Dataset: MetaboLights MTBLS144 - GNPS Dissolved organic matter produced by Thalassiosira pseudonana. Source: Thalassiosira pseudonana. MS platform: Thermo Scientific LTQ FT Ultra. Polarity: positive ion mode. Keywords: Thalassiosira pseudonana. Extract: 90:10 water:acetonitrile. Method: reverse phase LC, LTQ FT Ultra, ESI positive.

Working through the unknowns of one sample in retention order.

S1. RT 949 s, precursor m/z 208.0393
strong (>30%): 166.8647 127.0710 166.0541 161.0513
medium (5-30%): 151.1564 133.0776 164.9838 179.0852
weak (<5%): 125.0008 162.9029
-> Reads as inorganic or metal-containing ion. A better scan would help confirm this.

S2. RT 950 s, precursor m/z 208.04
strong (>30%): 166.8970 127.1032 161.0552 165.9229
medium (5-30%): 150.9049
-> Reads as inorganic or metal-containing ion. A better scan would help confirm this.

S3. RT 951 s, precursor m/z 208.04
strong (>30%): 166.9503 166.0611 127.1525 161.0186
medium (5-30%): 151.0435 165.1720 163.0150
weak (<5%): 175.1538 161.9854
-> Reads as inorganic or metal-containing ion. A better scan would help confirm this.

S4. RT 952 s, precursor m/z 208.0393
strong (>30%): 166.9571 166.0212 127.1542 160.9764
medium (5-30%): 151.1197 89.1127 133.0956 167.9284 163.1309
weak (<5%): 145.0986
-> Reads as inorganic or metal-containing ion. A better scan would help confirm this.

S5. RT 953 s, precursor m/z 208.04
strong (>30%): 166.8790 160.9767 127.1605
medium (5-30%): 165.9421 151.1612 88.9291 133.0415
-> Reads as inorganic or metal-containing ion. A better scan would help confirm this.

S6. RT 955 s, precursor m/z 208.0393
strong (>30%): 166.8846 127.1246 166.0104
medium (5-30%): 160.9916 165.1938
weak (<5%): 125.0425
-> Reads as inorganic or metal-containing ion. A better scan would help confirm this.

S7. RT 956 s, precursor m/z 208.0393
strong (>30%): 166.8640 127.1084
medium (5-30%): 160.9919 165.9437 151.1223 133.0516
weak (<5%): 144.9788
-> Reads as inorganic or metal-containing ion. A better scan would help confirm this.

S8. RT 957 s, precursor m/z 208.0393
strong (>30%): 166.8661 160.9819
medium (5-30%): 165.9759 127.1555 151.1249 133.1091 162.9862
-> Reads as inorganic or metal-containing ion. A better scan would help confirm this.

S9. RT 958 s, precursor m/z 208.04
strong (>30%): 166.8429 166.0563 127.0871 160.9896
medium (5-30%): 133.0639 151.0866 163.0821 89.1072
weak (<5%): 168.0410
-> Reads as inorganic or metal-containing ion. A better scan would help confirm this.

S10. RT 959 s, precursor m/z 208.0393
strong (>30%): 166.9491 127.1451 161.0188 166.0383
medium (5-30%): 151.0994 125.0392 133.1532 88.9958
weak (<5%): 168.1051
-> Reads as inorganic or metal-containing ion. A better scan would help confirm this.

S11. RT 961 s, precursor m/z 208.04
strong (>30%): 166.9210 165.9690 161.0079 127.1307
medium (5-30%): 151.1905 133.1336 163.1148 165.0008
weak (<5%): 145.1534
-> Reads as inorganic or metal-containing ion. A better scan would help confirm this.

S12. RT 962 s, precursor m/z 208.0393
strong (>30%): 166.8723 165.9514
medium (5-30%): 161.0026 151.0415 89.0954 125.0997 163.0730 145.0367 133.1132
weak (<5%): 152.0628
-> Reads as inorganic or metal-containing ion. A better scan would help confirm this.

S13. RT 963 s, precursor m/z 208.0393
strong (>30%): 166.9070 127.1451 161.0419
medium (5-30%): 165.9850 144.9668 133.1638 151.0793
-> Reads as inorganic or metal-containing ion. A better scan would help confirm this.

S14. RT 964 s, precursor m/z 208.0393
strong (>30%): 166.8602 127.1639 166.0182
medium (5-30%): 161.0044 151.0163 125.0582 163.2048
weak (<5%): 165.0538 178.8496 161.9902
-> Reads as inorganic or metal-containing ion. A better scan would help confirm this.

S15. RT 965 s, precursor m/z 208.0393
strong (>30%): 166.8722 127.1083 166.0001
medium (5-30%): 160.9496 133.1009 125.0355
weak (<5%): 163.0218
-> Reads as inorganic or metal-containing ion. A better scan would help confirm this.
